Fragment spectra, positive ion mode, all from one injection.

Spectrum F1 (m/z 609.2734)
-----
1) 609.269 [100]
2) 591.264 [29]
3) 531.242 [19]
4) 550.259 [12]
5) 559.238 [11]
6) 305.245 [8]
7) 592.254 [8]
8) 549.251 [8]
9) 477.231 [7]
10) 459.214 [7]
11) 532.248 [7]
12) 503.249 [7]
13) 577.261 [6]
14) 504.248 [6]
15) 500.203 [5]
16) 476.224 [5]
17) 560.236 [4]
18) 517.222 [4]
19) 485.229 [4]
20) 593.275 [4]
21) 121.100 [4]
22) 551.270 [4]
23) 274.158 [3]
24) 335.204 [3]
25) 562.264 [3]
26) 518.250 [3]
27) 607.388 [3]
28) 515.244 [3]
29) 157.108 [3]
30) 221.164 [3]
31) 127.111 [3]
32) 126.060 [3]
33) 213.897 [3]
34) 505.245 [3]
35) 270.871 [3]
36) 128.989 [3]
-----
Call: Precursor loses C2H4O2 to 549.251, C5H8O4 to 477.231. Small ions: 157.108 C6H13N4O+, 127.111 C8H15O+. Elutes at 7.9 min.

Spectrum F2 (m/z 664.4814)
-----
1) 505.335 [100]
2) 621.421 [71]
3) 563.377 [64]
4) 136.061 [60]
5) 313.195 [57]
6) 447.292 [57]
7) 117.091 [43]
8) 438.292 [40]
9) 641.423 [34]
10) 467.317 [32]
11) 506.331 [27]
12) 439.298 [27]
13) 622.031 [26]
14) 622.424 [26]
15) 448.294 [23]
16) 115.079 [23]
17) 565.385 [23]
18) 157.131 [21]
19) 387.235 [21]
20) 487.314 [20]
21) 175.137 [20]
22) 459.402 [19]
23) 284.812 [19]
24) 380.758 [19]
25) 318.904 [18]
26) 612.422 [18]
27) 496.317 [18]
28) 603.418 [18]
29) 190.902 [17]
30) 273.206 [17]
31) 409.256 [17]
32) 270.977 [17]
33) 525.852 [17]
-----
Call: Small ions: 136.061 C5H6N5+, 117.091 C6H13O2+. Elutes at 10.4 min.

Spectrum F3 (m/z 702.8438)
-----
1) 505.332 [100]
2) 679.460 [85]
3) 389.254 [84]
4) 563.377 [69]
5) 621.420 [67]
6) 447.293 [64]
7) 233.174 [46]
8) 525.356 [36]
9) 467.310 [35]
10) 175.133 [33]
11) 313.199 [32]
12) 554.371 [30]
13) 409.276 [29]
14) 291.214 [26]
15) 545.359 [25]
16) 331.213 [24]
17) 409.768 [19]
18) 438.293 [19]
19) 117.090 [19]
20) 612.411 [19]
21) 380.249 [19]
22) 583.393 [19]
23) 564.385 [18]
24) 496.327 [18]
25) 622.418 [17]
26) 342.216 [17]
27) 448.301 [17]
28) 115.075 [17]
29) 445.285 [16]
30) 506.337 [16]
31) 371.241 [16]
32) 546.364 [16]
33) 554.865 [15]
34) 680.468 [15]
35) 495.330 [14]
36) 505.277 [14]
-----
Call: Small ions: 117.090 C6H13O2+, 115.075 C6H11O2+. Elutes at 10.7 min.

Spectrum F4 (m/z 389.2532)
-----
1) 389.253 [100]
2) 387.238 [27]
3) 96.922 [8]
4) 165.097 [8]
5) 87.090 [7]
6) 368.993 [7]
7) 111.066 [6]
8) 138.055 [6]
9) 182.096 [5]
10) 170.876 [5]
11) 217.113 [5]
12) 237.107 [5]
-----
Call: Small ions: 138.055 C7H8NO2+, 111.066 C4H7N4+. Elutes at 11.0 min.

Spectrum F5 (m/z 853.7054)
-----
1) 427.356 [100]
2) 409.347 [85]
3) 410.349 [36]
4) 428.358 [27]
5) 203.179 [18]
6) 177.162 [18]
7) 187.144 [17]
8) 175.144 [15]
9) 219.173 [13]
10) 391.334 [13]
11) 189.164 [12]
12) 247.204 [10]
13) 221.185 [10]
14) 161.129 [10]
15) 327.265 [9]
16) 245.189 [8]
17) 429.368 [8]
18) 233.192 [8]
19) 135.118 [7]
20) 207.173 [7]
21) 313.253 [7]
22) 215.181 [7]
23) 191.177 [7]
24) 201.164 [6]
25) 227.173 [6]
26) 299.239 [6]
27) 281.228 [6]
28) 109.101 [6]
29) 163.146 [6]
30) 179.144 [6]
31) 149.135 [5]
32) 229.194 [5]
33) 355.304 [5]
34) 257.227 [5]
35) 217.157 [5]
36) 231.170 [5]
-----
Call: Tentative composition C58H93O4+. Another ion of the same compound would help confirm this. Elutes at 8.3 min.

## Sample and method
Organism: Mus musculus
Instrument: impact
Sample: method: C18 RP-UHPLC, Bruker Maxis Impact, positive ESI; health: healthy; extract: methanol-water (1:1); material: caecum tissue
Dataset: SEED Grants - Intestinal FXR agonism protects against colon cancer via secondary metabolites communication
